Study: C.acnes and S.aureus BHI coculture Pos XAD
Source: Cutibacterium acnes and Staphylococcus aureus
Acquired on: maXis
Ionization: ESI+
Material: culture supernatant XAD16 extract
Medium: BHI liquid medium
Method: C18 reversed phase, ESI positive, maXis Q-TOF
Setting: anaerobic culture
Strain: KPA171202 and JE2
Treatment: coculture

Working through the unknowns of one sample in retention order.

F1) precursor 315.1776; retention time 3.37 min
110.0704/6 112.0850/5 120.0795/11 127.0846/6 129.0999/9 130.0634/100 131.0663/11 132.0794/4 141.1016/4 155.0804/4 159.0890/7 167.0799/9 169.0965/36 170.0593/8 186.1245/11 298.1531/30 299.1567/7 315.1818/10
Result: By mass alone: 130.0634 C9H8N+, 120.0795 C8H10N+. No confident formula. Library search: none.

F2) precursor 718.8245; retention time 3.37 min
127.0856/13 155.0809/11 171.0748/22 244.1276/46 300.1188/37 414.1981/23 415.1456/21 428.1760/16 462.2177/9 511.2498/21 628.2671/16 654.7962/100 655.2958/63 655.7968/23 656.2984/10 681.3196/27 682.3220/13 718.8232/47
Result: By mass alone: 171.0748 C7H11N2O3+. No confident formula. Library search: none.

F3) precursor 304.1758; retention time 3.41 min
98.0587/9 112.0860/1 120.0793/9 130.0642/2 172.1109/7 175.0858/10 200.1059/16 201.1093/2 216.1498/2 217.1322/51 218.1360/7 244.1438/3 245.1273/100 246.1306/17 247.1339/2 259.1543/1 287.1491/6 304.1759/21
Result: Likely N=C(N)NCCCC1NC(=O)C(Cc2ccccc2)NC1=O or a close isomer (C15H21N5O2, [M+H]+). Likely class: Carboxylic acids and derivatives.
Annotated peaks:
- 98.0587 C5H8NO+
- 120.0793 C8H10N+ (loss of C7H12N4O2)
- 172.1109 C12H14N+ (loss of C3H8N4O2)
- 175.0858 C10H11N2O+ (loss of C5H11N3O)
- 200.1059 C13H14NO+ (loss of C2H8N4O)
- 217.1322 C13H17N2O+ (loss of C2H5N3O)
- 245.1273 C14H17N2O2+ (loss of CH5N3)
- 287.1491 C15H19N4O2+ (loss of NH3)
- 304.1759 precursor
Possible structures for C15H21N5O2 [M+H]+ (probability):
- N=C(N)NCCCC1NC(=O)C(Cc2ccccc2)NC1=O (0.75)
- something else (0.25)

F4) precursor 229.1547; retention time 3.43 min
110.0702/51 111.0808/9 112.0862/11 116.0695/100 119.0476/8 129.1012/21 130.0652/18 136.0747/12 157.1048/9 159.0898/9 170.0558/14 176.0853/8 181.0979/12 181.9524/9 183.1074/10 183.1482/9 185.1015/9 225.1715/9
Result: Tentative composition C11H21N2O3+. May be an in-source fragment.
Annotated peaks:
- 116.0695 C5H10NO2+ (loss of C6H11NO)
- 119.0476 C8H7O+ (loss of C3H14N2O2)
- 129.1012 C6H13N2O+ (loss of C5H8O2)
- 136.0747 C8H10NO+ (loss of C3H11NO2)
- 159.0898 C10H11N2+ (loss of CH10O3)
- 183.1482 C10H19N2O+ (loss of CH2O2)

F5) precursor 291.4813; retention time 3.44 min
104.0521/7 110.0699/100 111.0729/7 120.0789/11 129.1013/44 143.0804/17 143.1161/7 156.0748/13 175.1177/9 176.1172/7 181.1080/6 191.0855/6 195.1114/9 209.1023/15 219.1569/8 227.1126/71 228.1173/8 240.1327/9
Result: No confident formula. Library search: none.

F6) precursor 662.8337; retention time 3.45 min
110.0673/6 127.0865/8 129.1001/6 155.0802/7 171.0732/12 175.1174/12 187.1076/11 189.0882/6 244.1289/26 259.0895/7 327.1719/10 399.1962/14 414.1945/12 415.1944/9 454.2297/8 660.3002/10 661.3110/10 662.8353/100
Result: By mass alone: 127.0865 C6H11N2O+. No confident formula. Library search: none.

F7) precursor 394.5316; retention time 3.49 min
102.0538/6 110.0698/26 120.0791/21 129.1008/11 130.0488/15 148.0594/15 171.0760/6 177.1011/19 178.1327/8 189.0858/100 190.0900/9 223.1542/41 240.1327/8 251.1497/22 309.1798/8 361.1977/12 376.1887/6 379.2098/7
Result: By mass alone: 130.0488 C5H8NO3+, 120.0791 C8H10N+, 110.0698 C5H8N3+, 102.0538 C4H8NO2+. No confident formula. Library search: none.

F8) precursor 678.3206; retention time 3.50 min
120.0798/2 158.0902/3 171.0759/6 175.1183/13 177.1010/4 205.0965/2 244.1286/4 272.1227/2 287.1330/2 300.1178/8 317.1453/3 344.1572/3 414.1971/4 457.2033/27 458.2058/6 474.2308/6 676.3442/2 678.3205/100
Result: By mass alone: 120.0798 C8H10N+. Candidate ion formulas, none certain: C33H48N3O12+, score 0.13. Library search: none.

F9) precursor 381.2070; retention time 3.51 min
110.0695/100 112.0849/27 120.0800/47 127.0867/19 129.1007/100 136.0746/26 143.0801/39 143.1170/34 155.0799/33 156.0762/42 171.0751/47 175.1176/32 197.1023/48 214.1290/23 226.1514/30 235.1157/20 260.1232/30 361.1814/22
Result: By mass alone: 143.0801 C6H11N2O2+, 120.0800 C8H10N+. No confident formula. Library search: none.

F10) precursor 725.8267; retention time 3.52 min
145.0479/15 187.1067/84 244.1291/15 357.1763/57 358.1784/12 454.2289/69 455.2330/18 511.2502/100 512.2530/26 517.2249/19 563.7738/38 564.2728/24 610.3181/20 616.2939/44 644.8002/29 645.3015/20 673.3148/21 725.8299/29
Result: Losses from the precursor: C6H10O5 to 563.7738. No confident formula. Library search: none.

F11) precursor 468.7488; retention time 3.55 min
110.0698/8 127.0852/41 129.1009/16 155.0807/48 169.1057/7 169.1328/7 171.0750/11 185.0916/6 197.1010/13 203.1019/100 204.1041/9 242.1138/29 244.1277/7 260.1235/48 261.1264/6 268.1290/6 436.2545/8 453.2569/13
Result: By mass alone: 171.0750 C7H11N2O3+, 169.1328 C9H17N2O+, 110.0698 C5H8N3+. No confident formula. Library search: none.

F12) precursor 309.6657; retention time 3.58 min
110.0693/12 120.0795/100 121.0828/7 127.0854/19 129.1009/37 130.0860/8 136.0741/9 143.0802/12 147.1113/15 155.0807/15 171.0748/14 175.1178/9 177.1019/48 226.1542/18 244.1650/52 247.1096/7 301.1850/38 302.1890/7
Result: No confident formula. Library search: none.

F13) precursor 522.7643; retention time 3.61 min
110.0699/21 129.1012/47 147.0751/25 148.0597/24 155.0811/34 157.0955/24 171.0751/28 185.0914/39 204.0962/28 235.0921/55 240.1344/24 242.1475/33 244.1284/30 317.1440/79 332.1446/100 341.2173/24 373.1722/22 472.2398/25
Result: By mass alone: 147.0751 C5H11N2O3+, 110.0699 C5H8N3+. No confident formula. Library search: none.

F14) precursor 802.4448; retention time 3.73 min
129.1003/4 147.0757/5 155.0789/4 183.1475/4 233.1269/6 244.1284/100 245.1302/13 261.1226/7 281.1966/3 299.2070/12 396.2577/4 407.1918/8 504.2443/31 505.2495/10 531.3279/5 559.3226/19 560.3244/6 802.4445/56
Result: [M+H]+ of C38H59N9O10; a weak lead is CC(NC(=O)C(N)CCCCN)C(=O)NC(C(=O)N1CCCC1C(=O)NC(Cc1ccc(O)cc1)C(=O)N1CCCC1C(=O)NC(CCC(N)=O)C(=O)O)C(C)C or something close to it. Likely class: Carboxylic acids and derivatives.
Annotated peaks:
- 147.0757 C5H11N2O3+
- 233.1269 C13H17N2O2+
- 261.1226 C14H17N2O3+
- 802.4445 precursor
Possible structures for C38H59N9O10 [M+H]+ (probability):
- CC(NC(=O)C(N)CCCCN)C(=O)NC(C(=O)N1CCCC1C(=O)NC(Cc1ccc(O)cc1)C(=O)N1CCCC1C(=O)NC(CCC(N)=O)C(=O)O)C(C)C (0.51)
- CC(N)C(=O)NC(CCCCN)C(=O)NC(C(=O)N1CCCC1C(=O)NC(Cc1ccc(O)cc1)C(=O)N1CCCC1C(=O)NC(CCC(N)=O)C(=O)O)C(C)C (in silico) (0.04)
- something else (0.45)

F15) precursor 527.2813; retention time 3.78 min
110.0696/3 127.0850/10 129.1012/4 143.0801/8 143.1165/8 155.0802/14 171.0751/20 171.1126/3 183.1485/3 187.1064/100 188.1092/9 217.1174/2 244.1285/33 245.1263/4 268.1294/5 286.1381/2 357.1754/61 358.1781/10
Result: Likely formula C23H38N6O8 ([M+H]+, ion C23H39N6O8+).
Annotated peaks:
- 127.0850 C6H11N2O+
- 129.1012 C6H13N2O+
- 143.0801 C6H11N2O2+
- 143.1165 C7H15N2O+
- 155.0802 C7H11N2O2+
- 171.0751 C7H11N2O3+
- 187.1064 C8H15N2O3+
- 245.1263 C14H17N2O2+
